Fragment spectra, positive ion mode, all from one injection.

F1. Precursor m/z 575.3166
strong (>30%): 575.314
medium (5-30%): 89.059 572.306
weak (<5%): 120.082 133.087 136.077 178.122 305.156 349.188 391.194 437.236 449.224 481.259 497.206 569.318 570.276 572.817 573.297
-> By mass alone: 136.077 C8H10NO+, 133.087 C6H13O3+, 120.082 C8H10N+, 89.059 C4H9O2+. It comes off at 4.0 min.

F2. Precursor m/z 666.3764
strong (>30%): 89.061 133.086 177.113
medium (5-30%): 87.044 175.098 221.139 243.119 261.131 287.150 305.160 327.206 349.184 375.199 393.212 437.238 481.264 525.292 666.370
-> By mass alone: 89.061 C4H9O2+, 87.044 C4H7O2+. It comes off at 4.0 min.

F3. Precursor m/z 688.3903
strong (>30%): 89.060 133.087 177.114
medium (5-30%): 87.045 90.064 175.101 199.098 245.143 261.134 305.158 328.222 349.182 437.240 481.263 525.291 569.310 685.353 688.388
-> By mass alone: 89.060 C4H9O2+, 87.045 C4H7O2+. It comes off at 4.1 min.

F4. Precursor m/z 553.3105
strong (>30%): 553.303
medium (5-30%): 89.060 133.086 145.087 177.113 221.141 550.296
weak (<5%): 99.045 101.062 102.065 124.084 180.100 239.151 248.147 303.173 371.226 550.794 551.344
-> By mass alone: 145.087 C7H13O3+, 102.065 C3H8N3O+, 99.045 C5H7O2+, 89.060 C4H9O2+. It comes off at 4.0 min.

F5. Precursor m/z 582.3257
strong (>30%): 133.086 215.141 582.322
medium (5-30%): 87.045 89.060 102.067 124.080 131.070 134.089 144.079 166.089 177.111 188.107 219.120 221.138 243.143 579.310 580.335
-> By mass alone: 89.060 C4H9O2+, 87.045 C4H7O2+. It comes off at 4.1 min.

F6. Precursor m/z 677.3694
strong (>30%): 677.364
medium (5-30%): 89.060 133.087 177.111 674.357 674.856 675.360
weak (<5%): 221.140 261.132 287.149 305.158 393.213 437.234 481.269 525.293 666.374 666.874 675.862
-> By mass alone: 133.087 C6H13O3+, 89.060 C4H9O2+. It comes off at 4.0 min.

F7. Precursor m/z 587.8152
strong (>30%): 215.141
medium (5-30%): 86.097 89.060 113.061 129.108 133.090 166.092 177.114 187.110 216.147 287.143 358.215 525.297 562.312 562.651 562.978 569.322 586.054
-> By mass alone: 113.061 C6H9O2+, 89.060 C4H9O2+, 86.097 C5H12N+. It comes off at 4.2 min.

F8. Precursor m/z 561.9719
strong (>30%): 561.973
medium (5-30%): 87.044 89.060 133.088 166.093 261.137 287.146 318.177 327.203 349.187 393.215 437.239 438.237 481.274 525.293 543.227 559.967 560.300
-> By mass alone: 89.060 C4H9O2+, 87.044 C4H7O2+. It comes off at 4.2 min.

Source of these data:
Organism: Homo sapiens
Acquired on: maXis
Material: feces
Clinical group: Crohn's disease
Study: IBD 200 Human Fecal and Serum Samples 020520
